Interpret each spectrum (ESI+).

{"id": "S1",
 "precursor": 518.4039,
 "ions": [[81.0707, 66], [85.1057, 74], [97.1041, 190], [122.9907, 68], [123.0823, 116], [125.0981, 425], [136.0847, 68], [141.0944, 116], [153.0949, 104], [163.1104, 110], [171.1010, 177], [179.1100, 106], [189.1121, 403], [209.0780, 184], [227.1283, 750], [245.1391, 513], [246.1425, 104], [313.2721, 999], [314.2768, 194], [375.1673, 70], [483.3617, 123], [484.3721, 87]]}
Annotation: Best ion formula, uncertain: C28H56NO7+. Retention time: 460 s.
Fragment ions: m/z 81.0707 C6H9+ | m/z 171.1010 C9H15O3+ | m/z 189.1121 C9H17O4+ | m/z 227.1283 C12H19O4+ | m/z 245.1391 C12H21O5+ | m/z 313.2721 C19H37O3+

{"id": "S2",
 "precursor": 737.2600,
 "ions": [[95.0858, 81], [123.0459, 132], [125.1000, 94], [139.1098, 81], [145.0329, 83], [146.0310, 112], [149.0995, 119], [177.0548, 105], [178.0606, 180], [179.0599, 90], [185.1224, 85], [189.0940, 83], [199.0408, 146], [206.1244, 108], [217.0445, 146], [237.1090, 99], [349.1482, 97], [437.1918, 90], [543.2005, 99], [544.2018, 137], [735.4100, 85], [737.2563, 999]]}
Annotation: Best ion formula, uncertain: C40H42NaO12+. Another ion of the same compound would help confirm this. Retention time: 316 s.

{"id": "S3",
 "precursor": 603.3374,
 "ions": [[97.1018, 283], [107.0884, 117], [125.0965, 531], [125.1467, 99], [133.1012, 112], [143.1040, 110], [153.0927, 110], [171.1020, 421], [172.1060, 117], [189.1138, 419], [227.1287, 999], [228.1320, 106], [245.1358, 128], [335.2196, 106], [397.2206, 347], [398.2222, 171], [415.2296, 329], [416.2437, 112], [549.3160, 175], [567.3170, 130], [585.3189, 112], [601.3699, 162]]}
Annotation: Best ion formula, uncertain: C30H51O12+. This scan alone may not settle the call. Retention time: 317 s.
Fragment ions: m/z 97.1018 C7H13+ | m/z 125.0965 C8H13O+ | m/z 133.1012 C10H13+ | m/z 171.1020 C9H15O3+ | m/z 227.1287 C12H19O4+ | m/z 397.2206 C21H33O7+ | m/z 567.3170 C30H47O10+ (loss of 2 H2O)

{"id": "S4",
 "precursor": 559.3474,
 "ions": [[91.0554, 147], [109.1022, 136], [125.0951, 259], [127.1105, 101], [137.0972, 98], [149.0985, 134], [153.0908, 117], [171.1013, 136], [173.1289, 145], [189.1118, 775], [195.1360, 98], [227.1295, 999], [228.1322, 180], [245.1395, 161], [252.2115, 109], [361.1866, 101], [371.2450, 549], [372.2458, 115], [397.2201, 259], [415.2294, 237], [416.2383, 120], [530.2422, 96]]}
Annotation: Composition C29H51O10+; not identified further. This scan alone may not settle the call. Retention time: 378 s.

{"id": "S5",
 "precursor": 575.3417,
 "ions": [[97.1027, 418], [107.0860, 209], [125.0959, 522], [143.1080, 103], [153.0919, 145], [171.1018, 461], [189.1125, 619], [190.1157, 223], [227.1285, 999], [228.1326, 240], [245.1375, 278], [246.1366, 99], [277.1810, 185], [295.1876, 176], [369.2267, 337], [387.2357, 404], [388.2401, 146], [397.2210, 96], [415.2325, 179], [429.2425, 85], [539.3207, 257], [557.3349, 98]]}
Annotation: Best ion formula, uncertain: C29H51O11+. Retention time: 309 s.
Fragment ions: m/z 107.0860 C8H11+ | m/z 125.0959 C8H13O+ | m/z 153.0919 C9H13O2+ | m/z 171.1018 C9H15O3+ | m/z 189.1125 C9H17O4+ | m/z 227.1285 C12H19O4+ | m/z 245.1375 C12H21O5+ | m/z 277.1810 C17H25O3+ | m/z 369.2267 C20H33O6+ | m/z 387.2357 C20H35O7+ | m/z 397.2210 C21H33O7+ | m/z 415.2325 C21H35O8+ | m/z 539.3207 C29H47O9+ (loss of 2 H2O) | m/z 557.3349 C29H49O10+ (loss of H2O)

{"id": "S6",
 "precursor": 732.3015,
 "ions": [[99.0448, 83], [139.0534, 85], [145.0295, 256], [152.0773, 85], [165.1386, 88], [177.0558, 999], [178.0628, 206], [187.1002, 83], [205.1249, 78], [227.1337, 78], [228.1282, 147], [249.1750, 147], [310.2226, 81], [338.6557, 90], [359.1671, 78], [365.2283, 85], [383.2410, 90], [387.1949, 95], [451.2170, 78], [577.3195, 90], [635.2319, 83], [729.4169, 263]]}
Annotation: Ion C40H46NO12+, likely [M+NH4]+ of C40H42O12; structure open. This scan alone may not settle the call. Retention time: 317 s.
Fragment ions: m/z 99.0448 C5H7O2+ | m/z 139.0534 C11H7+ | m/z 145.0295 C9H5O2+ | m/z 177.0558 C10H9O3+ | m/z 178.0628 C10H10O3+• | m/z 310.2226 C14H32NO6+ | m/z 365.2283 C28H29+ | m/z 383.2410 C21H35O6+ | m/z 387.1949 C26H27O3+ | m/z 451.2170 C20H35O11+ | m/z 635.2319 C38H35O9+ (loss of C2H11NO3)
Structure candidates for C40H42O12 [M+NH4]+, most likely first: COc1cc(C=CC(=O)OCC(Cc2ccc(O)c(OC)c2)C(COC(=O)C=Cc2ccc(O)c(OC)c2)Cc2ccc(O)c(OC)c2)ccc1O: 0.27 | COc1ccc(C=CC(=O)OCC(Cc2ccc(O)c(OC)c2)C(COC(=O)C=Cc2ccc(O)c(OC)c2)Cc2ccc(O)c(OC)c2)cc1O: 0.16 | COc1cc(C=CC(=O)Oc2ccc(CC(CO)C(CO)Cc3ccc(OC(=O)C=Cc4ccc(O)c(OC)c4)c(OC)c3)cc2OC)ccc1O: 0.04 | not listed: 0.53

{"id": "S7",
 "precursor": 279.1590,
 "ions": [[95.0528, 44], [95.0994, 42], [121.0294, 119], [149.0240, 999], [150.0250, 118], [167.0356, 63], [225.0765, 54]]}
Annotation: Ion C16H23O4+, likely [M+H]+ of C16H22O4; structure open. Class: Benzene and substituted derivatives. Retention time: 372 s.
Fragment ions: m/z 121.0294 C7H5O2+ | m/z 149.0240 C8H5O3+
Structure candidates for C16H22O4 [M+H]+, most likely first: Diisobutyl phthalate, CC(C)COC(=O)c1ccccc1C(=O)OCC(C)C: 0.13 | Dibutyl phthalate, CCCCOC(=O)c1ccccc1C(=O)OCCCC: 0.04 | Octyl hydrogen phthalate, CCCCCCCCOC(=O)c1ccccc1C(=O)O: 0.03 | not listed: 0.80

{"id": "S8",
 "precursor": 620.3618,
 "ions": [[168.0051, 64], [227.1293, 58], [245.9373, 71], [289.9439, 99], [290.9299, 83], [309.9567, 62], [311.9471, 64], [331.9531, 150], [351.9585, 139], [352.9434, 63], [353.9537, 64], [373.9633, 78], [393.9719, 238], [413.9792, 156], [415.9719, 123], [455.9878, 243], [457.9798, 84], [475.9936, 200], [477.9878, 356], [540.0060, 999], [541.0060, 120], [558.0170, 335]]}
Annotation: Composition C30H54NO12+; not identified further. This scan alone may not settle the call. Much of the strong signal is not assigned to this ion. Retention time: 316 s.

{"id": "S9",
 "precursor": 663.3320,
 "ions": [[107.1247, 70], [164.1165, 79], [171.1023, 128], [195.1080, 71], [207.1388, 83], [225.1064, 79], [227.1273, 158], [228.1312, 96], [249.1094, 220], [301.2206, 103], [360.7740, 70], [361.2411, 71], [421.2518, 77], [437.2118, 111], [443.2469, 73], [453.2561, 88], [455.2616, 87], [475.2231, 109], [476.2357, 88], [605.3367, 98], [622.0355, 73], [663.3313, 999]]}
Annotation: Best ion formula, uncertain: C33H52NaO12+. Another ion of the same compound would help confirm this. Retention time: 333 s.

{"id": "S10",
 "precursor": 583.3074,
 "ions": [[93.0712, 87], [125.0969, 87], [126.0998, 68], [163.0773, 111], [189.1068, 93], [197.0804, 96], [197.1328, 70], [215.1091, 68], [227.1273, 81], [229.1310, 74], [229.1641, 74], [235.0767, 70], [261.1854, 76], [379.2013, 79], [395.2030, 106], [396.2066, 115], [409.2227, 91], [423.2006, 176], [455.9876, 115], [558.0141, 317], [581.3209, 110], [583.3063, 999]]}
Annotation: Composition C28H48NaO11+; not identified further. This scan alone may not settle the call. Retention time: 296 s.

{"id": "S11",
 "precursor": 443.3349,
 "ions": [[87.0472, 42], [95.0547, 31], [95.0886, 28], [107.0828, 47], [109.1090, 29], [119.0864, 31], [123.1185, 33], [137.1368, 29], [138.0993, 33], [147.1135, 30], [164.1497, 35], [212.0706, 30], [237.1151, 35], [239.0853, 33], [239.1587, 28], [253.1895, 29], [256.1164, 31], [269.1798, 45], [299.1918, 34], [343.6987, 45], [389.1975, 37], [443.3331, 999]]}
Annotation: Best ion formula, uncertain: C23H48NaO6+. Another ion of the same compound would help confirm this. Retention time: 398 s.

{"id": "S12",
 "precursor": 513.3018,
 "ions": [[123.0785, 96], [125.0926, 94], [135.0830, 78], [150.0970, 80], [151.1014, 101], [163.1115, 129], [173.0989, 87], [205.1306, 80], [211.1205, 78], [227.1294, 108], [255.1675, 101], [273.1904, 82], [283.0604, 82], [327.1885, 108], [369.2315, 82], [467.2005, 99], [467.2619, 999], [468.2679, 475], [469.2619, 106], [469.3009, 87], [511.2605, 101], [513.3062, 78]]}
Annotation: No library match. Formula: undetermined. Neutral losses: C2H6O to 467.2619. Retention time: 333 s.

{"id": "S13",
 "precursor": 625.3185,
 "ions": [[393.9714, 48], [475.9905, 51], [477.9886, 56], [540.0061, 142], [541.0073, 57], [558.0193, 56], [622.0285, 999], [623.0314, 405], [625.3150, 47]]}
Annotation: Best ion formula, uncertain: C30H50NaO12+. Another ion of the same compound would help confirm this. Much of the strong signal is not assigned to this ion. Retention time: 325 s.

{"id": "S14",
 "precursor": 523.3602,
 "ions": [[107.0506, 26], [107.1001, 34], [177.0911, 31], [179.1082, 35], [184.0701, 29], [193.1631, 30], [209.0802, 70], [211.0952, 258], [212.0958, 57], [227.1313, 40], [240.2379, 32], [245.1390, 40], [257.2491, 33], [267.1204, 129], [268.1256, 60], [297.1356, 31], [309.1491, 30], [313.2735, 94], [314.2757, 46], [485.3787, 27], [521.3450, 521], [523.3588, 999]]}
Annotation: Composition C28H52NaO7+; not identified further. Retention time: 461 s.

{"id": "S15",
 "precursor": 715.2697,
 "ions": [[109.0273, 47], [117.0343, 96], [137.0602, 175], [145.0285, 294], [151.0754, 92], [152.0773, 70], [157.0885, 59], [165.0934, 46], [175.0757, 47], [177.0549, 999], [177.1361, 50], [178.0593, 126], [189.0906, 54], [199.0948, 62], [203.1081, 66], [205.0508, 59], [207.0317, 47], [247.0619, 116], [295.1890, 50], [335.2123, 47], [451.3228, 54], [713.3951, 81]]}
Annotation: [M+H]+ of C40H42O12; best candidate, uncertain: COc1cc(C=CC(=O)OCC(Cc2ccc(O)c(OC)c2)C(COC(=O)C=Cc2ccc(O)c(OC)c2)Cc2ccc(O)c(OC)c2)ccc1O. This scan alone may not settle the call. Retention time: 314 s.
Fragment ions: m/z 117.0343 C8H5O+ | m/z 137.0602 C8H9O2+ | m/z 145.0285 C9H5O2+ | m/z 151.0754 C9H11O2+ | m/z 175.0757 C11H11O2+ | m/z 177.0549 C10H9O3+ | m/z 189.0906 C12H13O2+ | m/z 203.1081 C13H15O2+ | m/z 205.0508 C11H9O4+ | m/z 295.1890 C17H27O4+
Structure candidates for C40H42O12 [M+H]+, most likely first: COc1cc(C=CC(=O)OCC(Cc2ccc(O)c(OC)c2)C(COC(=O)C=Cc2ccc(O)c(OC)c2)Cc2ccc(O)c(OC)c2)ccc1O: 0.57 | COc1ccc(C=CC(=O)OCC(Cc2ccc(O)c(OC)c2)C(COC(=O)C=Cc2ccc(O)c(OC)c2)Cc2ccc(O)c(OC)c2)cc1O: 0.04 | not listed: 0.39

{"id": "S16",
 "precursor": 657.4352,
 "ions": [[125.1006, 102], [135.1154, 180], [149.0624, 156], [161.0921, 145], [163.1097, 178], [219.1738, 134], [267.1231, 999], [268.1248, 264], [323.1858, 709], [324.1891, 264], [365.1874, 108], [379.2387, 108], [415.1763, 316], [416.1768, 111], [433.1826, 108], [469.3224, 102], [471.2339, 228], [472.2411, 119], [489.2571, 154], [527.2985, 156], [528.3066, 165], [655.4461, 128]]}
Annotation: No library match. Formula: undetermined. Low-mass fragments fit 161.0921 C6H13N2O3+. Retention time: 437 s.

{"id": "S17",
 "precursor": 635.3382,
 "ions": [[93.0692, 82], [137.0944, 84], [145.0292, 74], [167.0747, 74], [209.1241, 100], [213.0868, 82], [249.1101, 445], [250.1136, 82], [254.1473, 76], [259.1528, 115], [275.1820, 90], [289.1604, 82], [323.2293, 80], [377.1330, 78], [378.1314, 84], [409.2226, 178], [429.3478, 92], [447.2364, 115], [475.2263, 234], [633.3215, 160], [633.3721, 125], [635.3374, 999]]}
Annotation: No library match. Formula: undetermined. Low-mass fragments fit 93.0692 C7H9+. Retention time: 329 s.

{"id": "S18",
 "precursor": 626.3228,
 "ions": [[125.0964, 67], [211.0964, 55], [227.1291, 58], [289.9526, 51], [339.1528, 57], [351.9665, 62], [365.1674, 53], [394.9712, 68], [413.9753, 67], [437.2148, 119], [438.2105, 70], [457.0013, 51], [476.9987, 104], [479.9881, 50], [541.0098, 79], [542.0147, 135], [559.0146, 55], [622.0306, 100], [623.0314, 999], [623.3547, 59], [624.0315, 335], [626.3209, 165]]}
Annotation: Best ion formula, uncertain: C30H50NaO12+. What was isolated is the M+1 isotope of that ion. Retention time: 319 s.

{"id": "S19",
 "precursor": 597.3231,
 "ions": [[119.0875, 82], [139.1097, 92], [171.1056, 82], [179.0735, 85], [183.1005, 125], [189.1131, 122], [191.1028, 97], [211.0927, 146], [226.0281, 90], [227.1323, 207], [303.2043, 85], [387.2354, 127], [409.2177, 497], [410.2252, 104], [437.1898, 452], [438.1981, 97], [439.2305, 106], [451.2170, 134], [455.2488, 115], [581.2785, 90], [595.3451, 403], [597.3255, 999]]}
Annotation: Composition C29H50NaO11+; not identified further. This scan alone may not settle the call. Retention time: 310 s.

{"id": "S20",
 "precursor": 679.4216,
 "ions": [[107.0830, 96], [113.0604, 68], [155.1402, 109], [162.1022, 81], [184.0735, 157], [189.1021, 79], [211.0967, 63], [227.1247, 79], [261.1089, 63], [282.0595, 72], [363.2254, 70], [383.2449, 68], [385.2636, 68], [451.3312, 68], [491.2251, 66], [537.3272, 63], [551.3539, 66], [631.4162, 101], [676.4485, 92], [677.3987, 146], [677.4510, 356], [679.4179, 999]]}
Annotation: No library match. Formula: undetermined. Neutral losses: CH4S to 631.4162. Low-mass fragments fit 162.1022 C9H12N3+, 113.0604 C6H9O2+. Retention time: 437 s.

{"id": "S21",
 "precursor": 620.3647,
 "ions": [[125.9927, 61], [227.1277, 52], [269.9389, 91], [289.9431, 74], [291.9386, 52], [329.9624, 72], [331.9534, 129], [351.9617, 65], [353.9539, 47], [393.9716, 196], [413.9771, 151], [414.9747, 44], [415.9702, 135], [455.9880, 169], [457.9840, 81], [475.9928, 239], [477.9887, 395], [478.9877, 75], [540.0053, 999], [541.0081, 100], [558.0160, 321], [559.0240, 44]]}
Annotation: Composition C30H54NO12+; not identified further. This scan alone may not settle the call. Much of the strong signal is not assigned to this ion. Retention time: 338 s.

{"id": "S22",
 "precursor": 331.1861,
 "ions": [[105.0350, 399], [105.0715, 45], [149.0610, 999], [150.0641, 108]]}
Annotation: Best ion formula, uncertain: C18H28NaO4+. This scan alone may not settle the call. Retention time: 320 s.

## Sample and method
Instrument: maXis
Study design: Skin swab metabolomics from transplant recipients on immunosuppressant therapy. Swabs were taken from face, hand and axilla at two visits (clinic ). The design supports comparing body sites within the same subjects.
Run details: method: reverse phase C18, ESI positive, maXis Impact HD; run type: blank
Study: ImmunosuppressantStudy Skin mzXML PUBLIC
